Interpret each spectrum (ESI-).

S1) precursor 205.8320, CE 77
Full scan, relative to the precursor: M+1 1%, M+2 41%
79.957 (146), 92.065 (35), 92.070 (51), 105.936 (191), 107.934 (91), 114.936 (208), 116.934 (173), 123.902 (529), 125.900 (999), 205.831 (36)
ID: Reads as inorganic or metal-containing ion. (p = 0.80). RT = 27.8 min

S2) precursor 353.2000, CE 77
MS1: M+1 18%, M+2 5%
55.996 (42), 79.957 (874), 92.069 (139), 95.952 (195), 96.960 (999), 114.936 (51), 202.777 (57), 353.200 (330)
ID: Formula candidates: C16H33O6S-, score 0.85. Top candidate: [M-H]- of C16H34O6S. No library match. RT = 27.8 min

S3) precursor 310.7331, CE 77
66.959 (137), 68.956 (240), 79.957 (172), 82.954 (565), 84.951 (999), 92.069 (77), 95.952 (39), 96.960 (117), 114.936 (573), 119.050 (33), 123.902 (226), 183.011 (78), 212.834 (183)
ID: Reads as inorganic or metal-containing ion. (p = 0.65) The spectrum may be mixed. RT = 27.8 min

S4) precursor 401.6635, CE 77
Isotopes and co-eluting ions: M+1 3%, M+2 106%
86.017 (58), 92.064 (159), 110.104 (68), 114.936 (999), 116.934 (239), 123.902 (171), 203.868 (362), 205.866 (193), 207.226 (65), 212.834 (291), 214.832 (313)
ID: Reads as inorganic or metal-containing ion. (p = 0.80). RT = 27.8 min

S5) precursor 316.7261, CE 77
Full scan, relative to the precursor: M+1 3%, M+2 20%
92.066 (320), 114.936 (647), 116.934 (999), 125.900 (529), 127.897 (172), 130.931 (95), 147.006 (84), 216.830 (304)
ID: Reads as inorganic or metal-containing ion. (p = 0.80). RT = 27.8 min

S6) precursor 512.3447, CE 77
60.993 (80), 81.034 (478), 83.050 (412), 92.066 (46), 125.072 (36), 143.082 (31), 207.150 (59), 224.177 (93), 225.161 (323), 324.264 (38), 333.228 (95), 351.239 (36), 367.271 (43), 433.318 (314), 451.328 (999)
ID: No formula scored well. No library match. RT = 27.8 min

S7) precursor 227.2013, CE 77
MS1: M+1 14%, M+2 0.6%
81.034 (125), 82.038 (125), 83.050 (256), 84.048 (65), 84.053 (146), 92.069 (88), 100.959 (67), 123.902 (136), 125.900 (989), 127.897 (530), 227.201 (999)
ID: Ion formula C14H27O2-; adduct and structure open. Much of the strong signal is not assigned to this ion. RT = 27.8 min

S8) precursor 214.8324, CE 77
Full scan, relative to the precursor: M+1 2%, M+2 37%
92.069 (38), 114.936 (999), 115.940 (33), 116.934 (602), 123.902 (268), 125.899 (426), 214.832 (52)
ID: Reads as inorganic or metal-containing ion. (p = 0.80). RT = 27.8 min

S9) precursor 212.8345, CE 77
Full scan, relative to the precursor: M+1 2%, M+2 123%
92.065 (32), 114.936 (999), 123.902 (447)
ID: Reads as inorganic or metal-containing ion. (p = 0.80). RT = 27.8 min

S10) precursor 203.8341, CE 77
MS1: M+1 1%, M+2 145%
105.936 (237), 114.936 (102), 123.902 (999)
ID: Reads as inorganic or metal-containing ion. (p = 0.80). RT = 27.8 min

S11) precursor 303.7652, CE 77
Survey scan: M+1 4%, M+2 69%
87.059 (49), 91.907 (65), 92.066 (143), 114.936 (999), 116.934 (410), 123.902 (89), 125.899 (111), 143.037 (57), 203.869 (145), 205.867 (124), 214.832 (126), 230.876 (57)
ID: Reads as inorganic or metal-containing ion. (p = 0.80). RT = 27.8 min

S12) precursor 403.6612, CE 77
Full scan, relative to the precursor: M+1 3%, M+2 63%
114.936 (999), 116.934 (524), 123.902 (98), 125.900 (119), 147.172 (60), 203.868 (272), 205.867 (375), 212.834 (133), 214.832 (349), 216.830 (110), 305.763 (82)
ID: Reads as inorganic or metal-containing ion. (p = 0.80). RT = 27.8 min

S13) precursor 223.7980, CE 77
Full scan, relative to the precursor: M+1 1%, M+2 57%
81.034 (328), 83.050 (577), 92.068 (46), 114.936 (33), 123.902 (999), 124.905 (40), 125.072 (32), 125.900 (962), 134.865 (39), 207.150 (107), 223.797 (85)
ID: No formula scored well. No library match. RT = 27.9 min

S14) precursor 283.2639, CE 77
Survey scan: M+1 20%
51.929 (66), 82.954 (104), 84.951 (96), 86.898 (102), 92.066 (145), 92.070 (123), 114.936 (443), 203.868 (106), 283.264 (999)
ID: Ion formula probably C18H35O2-. Much of the strong signal is not assigned to this ion. RT = 27.9 min

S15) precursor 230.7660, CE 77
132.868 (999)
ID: Reads as inorganic or metal-containing ion. (p = 0.80). RT = 27.9 min

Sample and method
Mass spectrometer: Thermo Q Exactive Orbitrap
Study design: Ovarian cancer cell lines OVCAR-5 and CaOV3 and their carboplatin-resistant derivatives were compared by untargeted metabolomics to find features of chemoresistance. Media-only controls, extraction blanks and pooled QCs were also run.
Method: MS/MS negative mode
Run type: pooled QC
Sample metadata: material: Cultured cells; chromatography: HILIC; SeQuant ZIC-pHILIC (150 x 4.2 mm, 5 um)
Study: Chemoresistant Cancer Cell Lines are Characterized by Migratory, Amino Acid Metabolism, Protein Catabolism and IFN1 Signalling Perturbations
